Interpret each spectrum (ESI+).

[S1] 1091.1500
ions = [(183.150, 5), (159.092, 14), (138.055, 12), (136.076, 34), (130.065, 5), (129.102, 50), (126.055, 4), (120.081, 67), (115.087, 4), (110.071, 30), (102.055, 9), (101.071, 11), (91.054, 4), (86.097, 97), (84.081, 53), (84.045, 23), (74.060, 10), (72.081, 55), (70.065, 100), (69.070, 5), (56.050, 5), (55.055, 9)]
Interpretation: Small ions: 159.092 C10H11N2+, 138.055 C7H8NO2+, 136.076 C8H10NO+, 129.102 C6H13N2O+, 120.081 C8H10N+, 110.071 C5H8N3+, 102.055 C4H8NO2+, 101.071 C4H9N2O+, 86.097 C5H12N+, 84.081 C5H10N+, 84.045 C4H6NO+, 74.060 C3H8NO+, 72.081 C4H10N+, 70.065 C4H8N+, 56.050 C3H6N+, 55.055 C4H7+. Possible markers: 136.076 (tyrosine immonium), 120.081 (phenylalanine immonium), 110.071 (histidine immonium). It comes off at 304 s.

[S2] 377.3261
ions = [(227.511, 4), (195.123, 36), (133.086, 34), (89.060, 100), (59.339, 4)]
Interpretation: C21H45O5+; most likely C21H44O5 as [M+H]+. No structure assigned. Confidence 0.98. It comes off at 434 s.
Peaks:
  m/z 195.123 C8H19O5+
Candidates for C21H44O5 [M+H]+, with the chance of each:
  2-[2-[2-(2-tridecoxyethoxy)ethoxy]ethoxy]ethanol, CCCCCCCCCCCCCOCCOCCOCCOCCO (0.46)
  not listed (0.54)

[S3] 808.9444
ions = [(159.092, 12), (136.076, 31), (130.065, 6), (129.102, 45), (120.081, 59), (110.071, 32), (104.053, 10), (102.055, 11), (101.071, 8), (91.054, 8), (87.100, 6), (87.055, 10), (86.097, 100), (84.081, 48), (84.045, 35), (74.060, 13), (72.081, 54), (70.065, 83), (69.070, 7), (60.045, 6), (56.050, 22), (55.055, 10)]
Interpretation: Small ions: 159.092 C10H11N2+, 136.076 C8H10NO+, 130.065 C9H8N+, 129.102 C6H13N2O+, 120.081 C8H10N+, 110.071 C5H8N3+, 102.055 C4H8NO2+, 101.071 C4H9N2O+, 91.054 C7H7+, 87.055 C3H7N2O+, 86.097 C5H12N+, 84.081 C5H10N+, 84.045 C4H6NO+, 74.060 C3H8NO+, 72.081 C4H10N+, 70.065 C4H8N+, 69.070 C5H9+, 60.045 C2H6NO+, 56.050 C3H6N+, 55.055 C4H7+. Possible markers: 136.076 (tyrosine immonium), 120.081 (phenylalanine immonium), 110.071 (histidine immonium). It comes off at 309 s.

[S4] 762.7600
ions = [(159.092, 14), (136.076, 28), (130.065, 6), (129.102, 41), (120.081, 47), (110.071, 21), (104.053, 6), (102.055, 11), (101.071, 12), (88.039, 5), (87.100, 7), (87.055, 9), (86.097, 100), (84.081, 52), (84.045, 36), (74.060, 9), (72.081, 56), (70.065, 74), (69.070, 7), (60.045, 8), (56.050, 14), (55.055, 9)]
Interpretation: Small ions: 159.092 C10H11N2+, 136.076 C8H10NO+, 130.065 C9H8N+, 129.102 C6H13N2O+, 120.081 C8H10N+, 110.071 C5H8N3+, 102.055 C4H8NO2+, 101.071 C4H9N2O+, 88.039 C3H6NO2+, 87.055 C3H7N2O+, 86.097 C5H12N+, 84.081 C5H10N+, 84.045 C4H6NO+, 74.060 C3H8NO+, 72.081 C4H10N+, 70.065 C4H8N+, 69.070 C5H9+, 60.045 C2H6NO+, 56.050 C3H6N+, 55.055 C4H7+. Possible markers: 136.076 (tyrosine immonium), 120.081 (phenylalanine immonium), 110.071 (histidine immonium). It comes off at 282 s.

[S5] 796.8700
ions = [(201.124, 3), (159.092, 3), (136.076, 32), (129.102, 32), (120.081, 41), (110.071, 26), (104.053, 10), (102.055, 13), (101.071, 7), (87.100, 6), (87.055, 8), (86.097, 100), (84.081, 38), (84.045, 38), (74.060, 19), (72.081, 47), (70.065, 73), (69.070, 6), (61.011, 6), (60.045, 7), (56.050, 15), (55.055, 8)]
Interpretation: Small ions: 136.076 C8H10NO+, 129.102 C6H13N2O+, 120.081 C8H10N+, 110.071 C5H8N3+, 102.055 C4H8NO2+, 101.071 C4H9N2O+, 87.055 C3H7N2O+, 86.097 C5H12N+, 84.081 C5H10N+, 84.045 C4H6NO+, 74.060 C3H8NO+, 72.081 C4H10N+, 70.065 C4H8N+, 69.070 C5H9+, 60.045 C2H6NO+, 56.050 C3H6N+, 55.055 C4H7+. Possible markers: 136.076 (tyrosine immonium), 120.081 (phenylalanine immonium), 110.071 (histidine immonium). It comes off at 334 s.

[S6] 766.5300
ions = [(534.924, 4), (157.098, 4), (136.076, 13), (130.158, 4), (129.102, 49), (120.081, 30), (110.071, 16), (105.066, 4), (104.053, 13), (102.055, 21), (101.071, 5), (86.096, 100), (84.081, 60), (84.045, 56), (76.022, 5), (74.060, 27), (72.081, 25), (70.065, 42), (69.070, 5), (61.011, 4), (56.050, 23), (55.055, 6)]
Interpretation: Small ions: 136.076 C8H10NO+, 129.102 C6H13N2O+, 120.081 C8H10N+, 110.071 C5H8N3+, 102.055 C4H8NO2+, 101.071 C4H9N2O+, 86.096 C5H12N+, 84.081 C5H10N+, 84.045 C4H6NO+, 74.060 C3H8NO+, 72.081 C4H10N+, 70.065 C4H8N+, 56.050 C3H6N+, 55.055 C4H7+. Possible markers: 120.081 (phenylalanine immonium), 110.071 (histidine immonium), 86.096 (leucine or isoleucine immonium). It comes off at 240 s.

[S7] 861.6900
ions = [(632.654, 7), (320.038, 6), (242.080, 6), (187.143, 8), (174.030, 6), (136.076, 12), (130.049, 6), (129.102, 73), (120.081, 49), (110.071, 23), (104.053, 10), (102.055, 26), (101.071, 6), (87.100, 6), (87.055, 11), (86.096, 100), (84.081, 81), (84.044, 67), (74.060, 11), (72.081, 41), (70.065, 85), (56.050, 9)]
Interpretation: Small ions: 136.076 C8H10NO+, 129.102 C6H13N2O+, 120.081 C8H10N+, 110.071 C5H8N3+, 102.055 C4H8NO2+, 101.071 C4H9N2O+, 87.055 C3H7N2O+, 86.096 C5H12N+, 84.081 C5H10N+, 84.044 C4H6NO+, 74.060 C3H8NO+, 72.081 C4H10N+, 70.065 C4H8N+, 56.050 C3H6N+. Possible markers: 120.081 (phenylalanine immonium), 110.071 (histidine immonium), 86.096 (leucine or isoleucine immonium). It comes off at 245 s.

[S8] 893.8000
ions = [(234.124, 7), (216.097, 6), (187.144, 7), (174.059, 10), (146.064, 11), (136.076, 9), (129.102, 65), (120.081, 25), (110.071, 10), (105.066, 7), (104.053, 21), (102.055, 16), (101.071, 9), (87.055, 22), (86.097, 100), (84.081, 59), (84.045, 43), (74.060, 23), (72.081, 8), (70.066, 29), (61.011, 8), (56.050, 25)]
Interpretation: Small ions: 136.076 C8H10NO+, 129.102 C6H13N2O+, 120.081 C8H10N+, 110.071 C5H8N3+, 105.066 C3H9N2O2+, 102.055 C4H8NO2+, 101.071 C4H9N2O+, 87.055 C3H7N2O+, 86.097 C5H12N+, 84.081 C5H10N+, 84.045 C4H6NO+, 74.060 C3H8NO+, 72.081 C4H10N+, 70.066 C4H8N+, 56.050 C3H6N+. Possible markers: 120.081 (phenylalanine immonium), 86.097 (leucine or isoleucine immonium), 84.081 (lysine or pipecolate immonium). It comes off at 724 s.

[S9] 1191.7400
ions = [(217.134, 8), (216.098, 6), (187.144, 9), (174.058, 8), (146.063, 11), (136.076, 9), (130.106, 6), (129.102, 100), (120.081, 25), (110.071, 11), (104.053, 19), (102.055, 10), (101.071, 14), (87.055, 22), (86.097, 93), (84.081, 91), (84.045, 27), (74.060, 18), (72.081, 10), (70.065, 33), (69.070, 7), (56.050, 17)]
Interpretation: Small ions: 136.076 C8H10NO+, 129.102 C6H13N2O+, 120.081 C8H10N+, 110.071 C5H8N3+, 102.055 C4H8NO2+, 101.071 C4H9N2O+, 87.055 C3H7N2O+, 86.097 C5H12N+, 84.081 C5H10N+, 84.045 C4H6NO+, 74.060 C3H8NO+, 72.081 C4H10N+, 70.065 C4H8N+, 69.070 C5H9+, 56.050 C3H6N+. Possible markers: 120.081 (phenylalanine immonium), 86.097 (leucine or isoleucine immonium), 84.081 (lysine or pipecolate immonium). It comes off at 245 s.

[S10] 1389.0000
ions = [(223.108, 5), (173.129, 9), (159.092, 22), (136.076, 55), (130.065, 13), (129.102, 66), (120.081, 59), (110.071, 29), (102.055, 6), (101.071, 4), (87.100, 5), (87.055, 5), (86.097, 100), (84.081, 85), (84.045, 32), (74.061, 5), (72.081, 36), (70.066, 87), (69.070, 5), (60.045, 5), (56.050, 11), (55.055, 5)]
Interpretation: Small ions: 173.129 C8H17N2O2+, 159.092 C10H11N2+, 136.076 C8H10NO+, 130.065 C9H8N+, 129.102 C6H13N2O+, 120.081 C8H10N+, 110.071 C5H8N3+, 102.055 C4H8NO2+, 86.097 C5H12N+, 84.081 C5H10N+, 84.045 C4H6NO+, 74.061 C3H8NO+, 72.081 C4H10N+, 70.066 C4H8N+, 69.070 C5H9+, 56.050 C3H6N+, 55.055 C4H7+. Possible markers: 159.092 (tryptophan immonium), 136.076 (tyrosine immonium), 120.081 (phenylalanine immonium). It comes off at 283 s.

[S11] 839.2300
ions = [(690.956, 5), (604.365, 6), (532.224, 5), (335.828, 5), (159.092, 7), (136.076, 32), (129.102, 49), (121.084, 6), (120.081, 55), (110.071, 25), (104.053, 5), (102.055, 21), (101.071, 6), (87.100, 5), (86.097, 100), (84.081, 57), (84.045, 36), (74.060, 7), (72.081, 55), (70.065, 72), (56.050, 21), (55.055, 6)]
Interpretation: Small ions: 159.092 C10H11N2+, 136.076 C8H10NO+, 129.102 C6H13N2O+, 120.081 C8H10N+, 110.071 C5H8N3+, 102.055 C4H8NO2+, 101.071 C4H9N2O+, 86.097 C5H12N+, 84.081 C5H10N+, 84.045 C4H6NO+, 74.060 C3H8NO+, 72.081 C4H10N+, 70.065 C4H8N+, 56.050 C3H6N+, 55.055 C4H7+. Possible markers: 136.076 (tyrosine immonium), 120.081 (phenylalanine immonium), 110.071 (histidine immonium). It comes off at 360 s.

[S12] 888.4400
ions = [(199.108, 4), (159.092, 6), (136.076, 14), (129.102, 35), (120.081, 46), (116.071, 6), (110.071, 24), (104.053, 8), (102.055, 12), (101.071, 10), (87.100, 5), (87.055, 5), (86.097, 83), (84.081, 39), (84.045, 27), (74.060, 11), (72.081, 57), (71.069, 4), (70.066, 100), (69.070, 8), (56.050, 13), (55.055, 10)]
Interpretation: Small ions: 159.092 C10H11N2+, 136.076 C8H10NO+, 129.102 C6H13N2O+, 120.081 C8H10N+, 116.071 C5H10NO2+, 110.071 C5H8N3+, 102.055 C4H8NO2+, 101.071 C4H9N2O+, 86.097 C5H12N+, 84.081 C5H10N+, 84.045 C4H6NO+, 74.060 C3H8NO+, 72.081 C4H10N+, 70.066 C4H8N+, 69.070 C5H9+, 56.050 C3H6N+, 55.055 C4H7+. Possible markers: 120.081 (phenylalanine immonium), 110.071 (histidine immonium), 86.097 (leucine or isoleucine immonium). It comes off at 297 s.

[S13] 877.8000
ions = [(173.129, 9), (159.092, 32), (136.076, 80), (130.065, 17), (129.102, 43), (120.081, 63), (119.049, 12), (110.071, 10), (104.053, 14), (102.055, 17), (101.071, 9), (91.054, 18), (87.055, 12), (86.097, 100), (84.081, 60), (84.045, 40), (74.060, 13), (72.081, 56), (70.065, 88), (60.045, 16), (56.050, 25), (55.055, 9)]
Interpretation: Small ions: 173.129 C8H17N2O2+, 159.092 C10H11N2+, 136.076 C8H10NO+, 130.065 C9H8N+, 129.102 C6H13N2O+, 120.081 C8H10N+, 110.071 C5H8N3+, 102.055 C4H8NO2+, 101.071 C4H9N2O+, 91.054 C7H7+, 87.055 C3H7N2O+, 86.097 C5H12N+, 84.081 C5H10N+, 84.045 C4H6NO+, 74.060 C3H8NO+, 72.081 C4H10N+, 70.065 C4H8N+, 60.045 C2H6NO+, 56.050 C3H6N+, 55.055 C4H7+. Possible markers: 159.092 (tryptophan immonium), 136.076 (tyrosine immonium), 130.065 (indole methylene). It comes off at 281 s.

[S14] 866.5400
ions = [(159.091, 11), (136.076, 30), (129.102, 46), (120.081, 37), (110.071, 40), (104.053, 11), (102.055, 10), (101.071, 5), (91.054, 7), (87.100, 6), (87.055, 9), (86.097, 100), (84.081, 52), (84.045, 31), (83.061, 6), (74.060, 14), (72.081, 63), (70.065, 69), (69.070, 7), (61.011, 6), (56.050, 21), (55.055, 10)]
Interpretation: Small ions: 159.091 C10H11N2+, 136.076 C8H10NO+, 129.102 C6H13N2O+, 120.081 C8H10N+, 110.071 C5H8N3+, 102.055 C4H8NO2+, 101.071 C4H9N2O+, 91.054 C7H7+, 87.055 C3H7N2O+, 86.097 C5H12N+, 84.081 C5H10N+, 84.045 C4H6NO+, 83.061 C4H7N2+, 74.060 C3H8NO+, 72.081 C4H10N+, 70.065 C4H8N+, 69.070 C5H9+, 56.050 C3H6N+, 55.055 C4H7+. Possible markers: 136.076 (tyrosine immonium), 120.081 (phenylalanine immonium), 110.071 (histidine immonium). It comes off at 313 s.

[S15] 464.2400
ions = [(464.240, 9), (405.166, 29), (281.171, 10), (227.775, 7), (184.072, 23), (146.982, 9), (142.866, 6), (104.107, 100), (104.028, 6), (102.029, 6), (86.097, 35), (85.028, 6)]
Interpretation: A weak lead: LPC 11:0;O, C19H40NO8P, [M+Na]+. Confidence 0.53. It comes off at 208 s.
Peaks:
  m/z 464.240 C19H40NNaO8P+ (precursor)
  m/z 405.166 C16H31NaO8P+
  m/z 146.982 C2H5NaO4P+
  m/z 104.107 C5H14NO+
  m/z 86.097 C5H12N+
  m/z 85.028 C4H5O2+

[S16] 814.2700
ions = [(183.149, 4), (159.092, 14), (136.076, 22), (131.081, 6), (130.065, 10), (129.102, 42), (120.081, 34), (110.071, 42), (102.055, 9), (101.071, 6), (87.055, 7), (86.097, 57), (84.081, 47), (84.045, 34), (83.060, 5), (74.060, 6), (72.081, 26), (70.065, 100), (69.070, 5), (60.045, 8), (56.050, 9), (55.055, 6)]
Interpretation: Small ions: 159.092 C10H11N2+, 136.076 C8H10NO+, 131.081 C5H11N2O2+, 130.065 C9H8N+, 129.102 C6H13N2O+, 120.081 C8H10N+, 110.071 C5H8N3+, 102.055 C4H8NO2+, 101.071 C4H9N2O+, 87.055 C3H7N2O+, 86.097 C5H12N+, 84.081 C5H10N+, 84.045 C4H6NO+, 74.060 C3H8NO+, 72.081 C4H10N+, 70.065 C4H8N+, 60.045 C2H6NO+, 56.050 C3H6N+, 55.055 C4H7+. Possible markers: 136.076 (tyrosine immonium), 120.081 (phenylalanine immonium), 110.071 (histidine immonium). It comes off at 274 s.

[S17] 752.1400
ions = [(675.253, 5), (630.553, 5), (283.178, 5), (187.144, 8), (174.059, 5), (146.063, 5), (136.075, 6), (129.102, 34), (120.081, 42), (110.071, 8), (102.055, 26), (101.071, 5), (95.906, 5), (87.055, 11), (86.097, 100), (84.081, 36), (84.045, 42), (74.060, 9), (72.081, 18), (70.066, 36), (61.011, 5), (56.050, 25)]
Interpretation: Small ions: 120.081 C8H10N+, 110.071 C5H8N3+, 102.055 C4H8NO2+, 101.071 C4H9N2O+, 87.055 C3H7N2O+, 86.097 C5H12N+, 84.081 C5H10N+, 84.045 C4H6NO+, 74.060 C3H8NO+, 72.081 C4H10N+, 70.066 C4H8N+, 56.050 C3H6N+. Possible markers: 120.081 (phenylalanine immonium), 86.097 (leucine or isoleucine immonium), 84.081 (lysine or pipecolate immonium). It comes off at 397 s.

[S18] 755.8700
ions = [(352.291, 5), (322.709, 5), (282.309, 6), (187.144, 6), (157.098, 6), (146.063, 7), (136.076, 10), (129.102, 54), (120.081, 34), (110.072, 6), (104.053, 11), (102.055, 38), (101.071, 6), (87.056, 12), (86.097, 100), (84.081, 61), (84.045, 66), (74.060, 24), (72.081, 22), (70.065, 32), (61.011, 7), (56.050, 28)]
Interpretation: Small ions: 157.098 C7H13N2O2+, 136.076 C8H10NO+, 120.081 C8H10N+, 102.055 C4H8NO2+, 101.071 C4H9N2O+, 87.056 C3H7N2O+, 86.097 C5H12N+, 84.081 C5H10N+, 84.045 C4H6NO+, 74.060 C3H8NO+, 72.081 C4H10N+, 70.065 C4H8N+, 56.050 C3H6N+. Possible markers: 120.081 (phenylalanine immonium), 86.097 (leucine or isoleucine immonium), 84.081 (lysine or pipecolate immonium). It comes off at 721 s.

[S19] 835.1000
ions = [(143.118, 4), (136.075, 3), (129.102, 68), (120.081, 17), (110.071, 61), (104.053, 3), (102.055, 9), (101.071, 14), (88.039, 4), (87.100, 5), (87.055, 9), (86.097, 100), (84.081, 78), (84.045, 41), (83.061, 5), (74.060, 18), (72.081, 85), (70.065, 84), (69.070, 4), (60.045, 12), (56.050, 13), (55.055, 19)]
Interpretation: Small ions: 129.102 C6H13N2O+, 120.081 C8H10N+, 110.071 C5H8N3+, 102.055 C4H8NO2+, 101.071 C4H9N2O+, 87.055 C3H7N2O+, 86.097 C5H12N+, 84.081 C5H10N+, 84.045 C4H6NO+, 74.060 C3H8NO+, 72.081 C4H10N+, 70.065 C4H8N+, 60.045 C2H6NO+, 56.050 C3H6N+, 55.055 C4H7+. Possible markers: 120.081 (phenylalanine immonium), 110.071 (histidine immonium), 86.097 (leucine or isoleucine immonium). It comes off at 228 s.

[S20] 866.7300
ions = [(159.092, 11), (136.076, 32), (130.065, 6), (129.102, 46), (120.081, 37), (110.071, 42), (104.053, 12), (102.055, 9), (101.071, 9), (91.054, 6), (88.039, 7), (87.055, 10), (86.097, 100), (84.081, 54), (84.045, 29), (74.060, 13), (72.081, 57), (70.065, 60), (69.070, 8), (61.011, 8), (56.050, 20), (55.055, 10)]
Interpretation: Small ions: 159.092 C10H11N2+, 136.076 C8H10NO+, 130.065 C9H8N+, 129.102 C6H13N2O+, 120.081 C8H10N+, 110.071 C5H8N3+, 102.055 C4H8NO2+, 101.071 C4H9N2O+, 91.054 C7H7+, 88.039 C3H6NO2+, 87.055 C3H7N2O+, 86.097 C5H12N+, 84.081 C5H10N+, 84.045 C4H6NO+, 74.060 C3H8NO+, 72.081 C4H10N+, 70.065 C4H8N+, 69.070 C5H9+, 56.050 C3H6N+, 55.055 C4H7+. Possible markers: 136.076 (tyrosine immonium), 120.081 (phenylalanine immonium), 110.071 (histidine immonium). It comes off at 304 s.

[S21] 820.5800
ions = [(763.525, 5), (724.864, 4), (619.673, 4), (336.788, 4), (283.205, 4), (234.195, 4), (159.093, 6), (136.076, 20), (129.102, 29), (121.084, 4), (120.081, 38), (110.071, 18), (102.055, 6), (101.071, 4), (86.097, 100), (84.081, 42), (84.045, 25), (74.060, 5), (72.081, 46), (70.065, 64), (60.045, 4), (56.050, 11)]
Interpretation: Small ions: 136.076 C8H10NO+, 129.102 C6H13N2O+, 120.081 C8H10N+, 110.071 C5H8N3+, 102.055 C4H8NO2+, 86.097 C5H12N+, 84.081 C5H10N+, 84.045 C4H6NO+, 74.060 C3H8NO+, 72.081 C4H10N+, 70.065 C4H8N+, 56.050 C3H6N+. Possible markers: 136.076 (tyrosine immonium), 120.081 (phenylalanine immonium), 110.071 (histidine immonium). It comes off at 347 s.

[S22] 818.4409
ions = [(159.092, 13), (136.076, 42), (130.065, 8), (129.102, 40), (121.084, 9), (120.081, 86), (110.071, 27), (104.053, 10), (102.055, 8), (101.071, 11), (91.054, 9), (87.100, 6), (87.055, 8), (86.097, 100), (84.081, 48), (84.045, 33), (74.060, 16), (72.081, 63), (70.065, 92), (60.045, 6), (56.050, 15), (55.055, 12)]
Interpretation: Small ions: 159.092 C10H11N2+, 136.076 C8H10NO+, 130.065 C9H8N+, 129.102 C6H13N2O+, 120.081 C8H10N+, 110.071 C5H8N3+, 102.055 C4H8NO2+, 101.071 C4H9N2O+, 91.054 C7H7+, 87.055 C3H7N2O+, 86.097 C5H12N+, 84.081 C5H10N+, 84.045 C4H6NO+, 74.060 C3H8NO+, 72.081 C4H10N+, 70.065 C4H8N+, 60.045 C2H6NO+, 56.050 C3H6N+, 55.055 C4H7+. Possible markers: 136.076 (tyrosine immonium), 120.081 (phenylalanine immonium), 110.071 (histidine immonium). It comes off at 304 s.

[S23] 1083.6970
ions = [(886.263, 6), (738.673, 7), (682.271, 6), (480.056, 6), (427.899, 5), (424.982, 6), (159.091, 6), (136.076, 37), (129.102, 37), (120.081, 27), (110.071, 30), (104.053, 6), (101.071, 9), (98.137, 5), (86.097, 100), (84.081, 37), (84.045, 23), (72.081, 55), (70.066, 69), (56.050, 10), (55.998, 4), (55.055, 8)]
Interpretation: Small ions: 159.091 C10H11N2+, 136.076 C8H10NO+, 129.102 C6H13N2O+, 120.081 C8H10N+, 110.071 C5H8N3+, 101.071 C4H9N2O+, 86.097 C5H12N+, 84.081 C5H10N+, 84.045 C4H6NO+, 72.081 C4H10N+, 70.066 C4H8N+, 56.050 C3H6N+, 55.055 C4H7+. Possible markers: 136.076 (tyrosine immonium), 120.081 (phenylalanine immonium), 110.071 (histidine immonium). It comes off at 347 s.

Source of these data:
Species: Mus musculus
Acquired on: Q Exactive
Sample: extract: methanol-water (1:1); material: liver; method: reverse phase C18, positive ESI, Q Exactive
Title: ABX 3D Mouse Plates 1-16
